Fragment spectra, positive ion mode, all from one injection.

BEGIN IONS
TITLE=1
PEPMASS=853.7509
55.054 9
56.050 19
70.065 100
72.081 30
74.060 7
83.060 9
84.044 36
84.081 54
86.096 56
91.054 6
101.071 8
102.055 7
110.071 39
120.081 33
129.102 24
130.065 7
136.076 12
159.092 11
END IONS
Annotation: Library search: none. No formula scored well. Fragments with one fitting formula: 159.092 C10H11N2+, 136.076 C8H10NO+, 130.065 C9H8N+, 110.071 C5H8N3+, 102.055 C4H8NO2+, 101.071 C4H9N2O+, 91.054 C7H7+, 86.096 C5H12N+, 84.081 C5H10N+, 84.044 C4H6NO+, 83.060 C4H7N2+, 74.060 C3H8NO+, 72.081 C4H10N+, 70.065 C4H8N+, 56.050 C3H6N+, 55.054 C4H7+. Often a marker: 110.071 (histidine immonium), 86.096 (leucine or isoleucine immonium), 84.081 (lysine or pipecolate immonium); isomers are possible. RT 304 s.

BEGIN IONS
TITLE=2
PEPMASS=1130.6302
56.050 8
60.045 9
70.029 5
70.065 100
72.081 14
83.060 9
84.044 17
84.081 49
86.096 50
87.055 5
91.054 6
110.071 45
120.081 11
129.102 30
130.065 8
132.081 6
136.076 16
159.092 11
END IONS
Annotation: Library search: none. No formula scored well. Fragments with one fitting formula: 159.092 C10H11N2+, 136.076 C8H10NO+, 132.081 C9H10N+, 130.065 C9H8N+, 110.071 C5H8N3+, 91.054 C7H7+, 87.055 C3H7N2O+, 86.096 C5H12N+, 84.081 C5H10N+, 84.044 C4H6NO+, 83.060 C4H7N2+, 72.081 C4H10N+, 70.065 C4H8N+, 70.029 C3H4NO+, 60.045 C2H6NO+, 56.050 C3H6N+. Often a marker: 136.076 (tyrosine immonium), 110.071 (histidine immonium), 86.096 (leucine or isoleucine immonium); isomers are possible. RT 300 s.

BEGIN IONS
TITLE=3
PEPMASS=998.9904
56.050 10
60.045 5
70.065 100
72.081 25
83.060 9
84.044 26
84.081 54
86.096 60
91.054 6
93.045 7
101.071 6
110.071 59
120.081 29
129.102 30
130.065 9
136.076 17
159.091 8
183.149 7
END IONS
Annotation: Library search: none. No formula scored well. Fragments with one fitting formula: 159.091 C10H11N2+, 136.076 C8H10NO+, 130.065 C9H8N+, 110.071 C5H8N3+, 101.071 C4H9N2O+, 93.045 C5H5N2+, 91.054 C7H7+, 86.096 C5H12N+, 84.081 C5H10N+, 84.044 C4H6NO+, 83.060 C4H7N2+, 72.081 C4H10N+, 70.065 C4H8N+, 60.045 C2H6NO+, 56.050 C3H6N+. Often a marker: 136.076 (tyrosine immonium), 110.071 (histidine immonium), 86.096 (leucine or isoleucine immonium); isomers are possible. RT 299 s.

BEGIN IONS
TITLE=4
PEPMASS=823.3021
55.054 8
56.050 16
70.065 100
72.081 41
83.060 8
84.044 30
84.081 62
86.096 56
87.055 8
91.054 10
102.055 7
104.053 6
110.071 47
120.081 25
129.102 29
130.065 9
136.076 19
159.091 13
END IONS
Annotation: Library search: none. No formula scored well. Fragments with one fitting formula: 159.091 C10H11N2+, 136.076 C8H10NO+, 130.065 C9H8N+, 110.071 C5H8N3+, 102.055 C4H8NO2+, 91.054 C7H7+, 87.055 C3H7N2O+, 86.096 C5H12N+, 84.081 C5H10N+, 84.044 C4H6NO+, 83.060 C4H7N2+, 72.081 C4H10N+, 70.065 C4H8N+, 56.050 C3H6N+, 55.054 C4H7+. Often a marker: 136.076 (tyrosine immonium), 110.071 (histidine immonium), 86.096 (leucine or isoleucine immonium); isomers are possible. RT 299 s.

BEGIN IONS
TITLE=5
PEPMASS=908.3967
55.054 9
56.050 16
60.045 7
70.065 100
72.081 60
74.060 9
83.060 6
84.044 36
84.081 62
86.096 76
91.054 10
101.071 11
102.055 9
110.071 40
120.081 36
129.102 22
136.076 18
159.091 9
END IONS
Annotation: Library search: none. No formula scored well. Fragments with one fitting formula: 159.091 C10H11N2+, 136.076 C8H10NO+, 110.071 C5H8N3+, 102.055 C4H8NO2+, 101.071 C4H9N2O+, 91.054 C7H7+, 86.096 C5H12N+, 84.081 C5H10N+, 84.044 C4H6NO+, 83.060 C4H7N2+, 74.060 C3H8NO+, 72.081 C4H10N+, 70.065 C4H8N+, 60.045 C2H6NO+, 56.050 C3H6N+, 55.054 C4H7+. Often a marker: 136.076 (tyrosine immonium), 110.071 (histidine immonium), 86.096 (leucine or isoleucine immonium); isomers are possible. RT 307 s.

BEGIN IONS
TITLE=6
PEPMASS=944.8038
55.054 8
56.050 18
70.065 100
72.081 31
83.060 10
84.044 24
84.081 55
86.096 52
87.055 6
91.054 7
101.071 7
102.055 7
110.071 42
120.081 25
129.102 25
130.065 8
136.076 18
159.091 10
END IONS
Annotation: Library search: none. No formula scored well. Fragments with one fitting formula: 159.091 C10H11N2+, 136.076 C8H10NO+, 130.065 C9H8N+, 110.071 C5H8N3+, 102.055 C4H8NO2+, 101.071 C4H9N2O+, 91.054 C7H7+, 87.055 C3H7N2O+, 86.096 C5H12N+, 84.081 C5H10N+, 84.044 C4H6NO+, 83.060 C4H7N2+, 72.081 C4H10N+, 70.065 C4H8N+, 56.050 C3H6N+, 55.054 C4H7+. Often a marker: 136.076 (tyrosine immonium), 110.071 (histidine immonium), 86.096 (leucine or isoleucine immonium); isomers are possible. RT 304 s.

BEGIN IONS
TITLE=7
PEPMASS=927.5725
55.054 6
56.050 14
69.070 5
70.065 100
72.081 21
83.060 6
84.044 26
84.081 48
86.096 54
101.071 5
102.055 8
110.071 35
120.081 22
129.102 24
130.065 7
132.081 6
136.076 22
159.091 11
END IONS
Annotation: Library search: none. No formula scored well. Fragments with one fitting formula: 159.091 C10H11N2+, 136.076 C8H10NO+, 132.081 C9H10N+, 130.065 C9H8N+, 110.071 C5H8N3+, 102.055 C4H8NO2+, 86.096 C5H12N+, 84.081 C5H10N+, 84.044 C4H6NO+, 83.060 C4H7N2+, 72.081 C4H10N+, 70.065 C4H8N+, 56.050 C3H6N+, 55.054 C4H7+. Often a marker: 136.076 (tyrosine immonium), 110.071 (histidine immonium), 86.096 (leucine or isoleucine immonium); isomers are possible. RT 300 s.

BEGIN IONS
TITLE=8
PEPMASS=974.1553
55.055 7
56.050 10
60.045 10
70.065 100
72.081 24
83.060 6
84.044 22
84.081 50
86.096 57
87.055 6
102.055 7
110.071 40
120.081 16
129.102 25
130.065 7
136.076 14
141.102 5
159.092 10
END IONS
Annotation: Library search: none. No formula scored well. Fragments with one fitting formula: 159.092 C10H11N2+, 141.102 C7H13N2O+, 136.076 C8H10NO+, 130.065 C9H8N+, 110.071 C5H8N3+, 102.055 C4H8NO2+, 87.055 C3H7N2O+, 86.096 C5H12N+, 84.081 C5H10N+, 84.044 C4H6NO+, 83.060 C4H7N2+, 72.081 C4H10N+, 70.065 C4H8N+, 60.045 C2H6NO+, 56.050 C3H6N+, 55.055 C4H7+. Often a marker: 110.071 (histidine immonium), 86.096 (leucine or isoleucine immonium), 84.081 (lysine or pipecolate immonium); isomers are possible. RT 305 s.

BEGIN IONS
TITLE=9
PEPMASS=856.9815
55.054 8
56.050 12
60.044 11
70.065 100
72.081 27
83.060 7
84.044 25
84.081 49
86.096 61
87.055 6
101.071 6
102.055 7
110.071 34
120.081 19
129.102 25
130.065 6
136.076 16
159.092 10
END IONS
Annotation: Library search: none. No formula scored well. Fragments with one fitting formula: 159.092 C10H11N2+, 136.076 C8H10NO+, 130.065 C9H8N+, 110.071 C5H8N3+, 102.055 C4H8NO2+, 101.071 C4H9N2O+, 87.055 C3H7N2O+, 86.096 C5H12N+, 84.081 C5H10N+, 84.044 C4H6NO+, 83.060 C4H7N2+, 72.081 C4H10N+, 70.065 C4H8N+, 60.044 C2H6NO+, 56.050 C3H6N+, 55.054 C4H7+. Often a marker: 136.076 (tyrosine immonium), 110.071 (histidine immonium), 86.096 (leucine or isoleucine immonium); isomers are possible. RT 307 s.

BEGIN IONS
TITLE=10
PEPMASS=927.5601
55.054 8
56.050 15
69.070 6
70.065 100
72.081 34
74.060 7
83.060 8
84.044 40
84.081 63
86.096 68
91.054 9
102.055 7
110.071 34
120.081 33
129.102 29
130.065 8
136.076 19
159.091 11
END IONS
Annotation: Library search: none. No formula scored well. Fragments with one fitting formula: 159.091 C10H11N2+, 136.076 C8H10NO+, 130.065 C9H8N+, 110.071 C5H8N3+, 102.055 C4H8NO2+, 91.054 C7H7+, 86.096 C5H12N+, 84.081 C5H10N+, 84.044 C4H6NO+, 83.060 C4H7N2+, 74.060 C3H8NO+, 72.081 C4H10N+, 70.065 C4H8N+, 69.070 C5H9+, 56.050 C3H6N+, 55.054 C4H7+. Often a marker: 136.076 (tyrosine immonium), 110.071 (histidine immonium), 86.096 (leucine or isoleucine immonium); isomers are possible. RT 309 s.

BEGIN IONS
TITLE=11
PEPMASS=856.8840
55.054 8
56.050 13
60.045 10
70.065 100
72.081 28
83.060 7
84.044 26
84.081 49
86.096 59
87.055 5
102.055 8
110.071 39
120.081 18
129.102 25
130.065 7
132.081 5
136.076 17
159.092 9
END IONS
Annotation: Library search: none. No formula scored well. Fragments with one fitting formula: 159.092 C10H11N2+, 136.076 C8H10NO+, 132.081 C9H10N+, 130.065 C9H8N+, 110.071 C5H8N3+, 102.055 C4H8NO2+, 87.055 C3H7N2O+, 86.096 C5H12N+, 84.081 C5H10N+, 84.044 C4H6NO+, 83.060 C4H7N2+, 72.081 C4H10N+, 70.065 C4H8N+, 60.045 C2H6NO+, 56.050 C3H6N+, 55.054 C4H7+. Often a marker: 136.076 (tyrosine immonium), 110.071 (histidine immonium), 86.096 (leucine or isoleucine immonium); isomers are possible. RT 307 s.

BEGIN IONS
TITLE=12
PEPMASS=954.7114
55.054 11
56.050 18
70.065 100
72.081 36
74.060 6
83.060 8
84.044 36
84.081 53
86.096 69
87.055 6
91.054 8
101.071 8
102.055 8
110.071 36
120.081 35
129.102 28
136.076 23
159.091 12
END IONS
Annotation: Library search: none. No formula scored well. Fragments with one fitting formula: 159.091 C10H11N2+, 136.076 C8H10NO+, 110.071 C5H8N3+, 102.055 C4H8NO2+, 101.071 C4H9N2O+, 91.054 C7H7+, 87.055 C3H7N2O+, 86.096 C5H12N+, 84.081 C5H10N+, 84.044 C4H6NO+, 83.060 C4H7N2+, 74.060 C3H8NO+, 72.081 C4H10N+, 70.065 C4H8N+, 56.050 C3H6N+, 55.054 C4H7+. Often a marker: 136.076 (tyrosine immonium), 110.071 (histidine immonium), 86.096 (leucine or isoleucine immonium); isomers are possible. RT 305 s.

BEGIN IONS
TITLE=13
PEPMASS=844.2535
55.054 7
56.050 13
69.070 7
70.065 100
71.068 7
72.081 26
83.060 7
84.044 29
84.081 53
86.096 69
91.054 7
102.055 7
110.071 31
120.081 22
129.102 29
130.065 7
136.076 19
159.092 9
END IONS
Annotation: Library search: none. No formula scored well. Fragments with one fitting formula: 159.092 C10H11N2+, 136.076 C8H10NO+, 130.065 C9H8N+, 110.071 C5H8N3+, 102.055 C4H8NO2+, 91.054 C7H7+, 86.096 C5H12N+, 84.081 C5H10N+, 84.044 C4H6NO+, 83.060 C4H7N2+, 72.081 C4H10N+, 70.065 C4H8N+, 69.070 C5H9+, 56.050 C3H6N+, 55.054 C4H7+. Often a marker: 136.076 (tyrosine immonium), 110.071 (histidine immonium), 86.096 (leucine or isoleucine immonium); isomers are possible. RT 302 s.

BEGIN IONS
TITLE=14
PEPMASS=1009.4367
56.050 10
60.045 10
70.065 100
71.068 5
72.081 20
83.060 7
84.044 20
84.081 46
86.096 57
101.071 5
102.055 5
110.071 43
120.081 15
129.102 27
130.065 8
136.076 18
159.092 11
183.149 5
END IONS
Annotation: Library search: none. No formula scored well. Fragments with one fitting formula: 159.092 C10H11N2+, 136.076 C8H10NO+, 130.065 C9H8N+, 110.071 C5H8N3+, 101.071 C4H9N2O+, 86.096 C5H12N+, 84.081 C5H10N+, 84.044 C4H6NO+, 83.060 C4H7N2+, 72.081 C4H10N+, 70.065 C4H8N+, 60.045 C2H6NO+, 56.050 C3H6N+. Often a marker: 136.076 (tyrosine immonium), 110.071 (histidine immonium), 86.096 (leucine or isoleucine immonium); isomers are possible. RT 303 s.

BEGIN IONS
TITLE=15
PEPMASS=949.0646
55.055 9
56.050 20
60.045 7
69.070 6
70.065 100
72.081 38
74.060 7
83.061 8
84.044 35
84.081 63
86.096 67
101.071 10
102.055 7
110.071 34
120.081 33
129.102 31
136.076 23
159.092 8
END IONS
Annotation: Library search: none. No formula scored well. Fragments with one fitting formula: 159.092 C10H11N2+, 136.076 C8H10NO+, 110.071 C5H8N3+, 102.055 C4H8NO2+, 101.071 C4H9N2O+, 86.096 C5H12N+, 84.081 C5H10N+, 84.044 C4H6NO+, 83.061 C4H7N2+, 74.060 C3H8NO+, 72.081 C4H10N+, 70.065 C4H8N+, 69.070 C5H9+, 60.045 C2H6NO+, 56.050 C3H6N+, 55.055 C4H7+. Often a marker: 136.076 (tyrosine immonium), 110.071 (histidine immonium), 86.096 (leucine or isoleucine immonium); isomers are possible. RT 308 s.

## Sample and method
Species: Mus musculus
Mass spectrometer: Q Exactive
Genotype: Baat knockout
Extract: 70% methanol
Material: feces
Data set: BAAT knockout mouse metabolome
Accession: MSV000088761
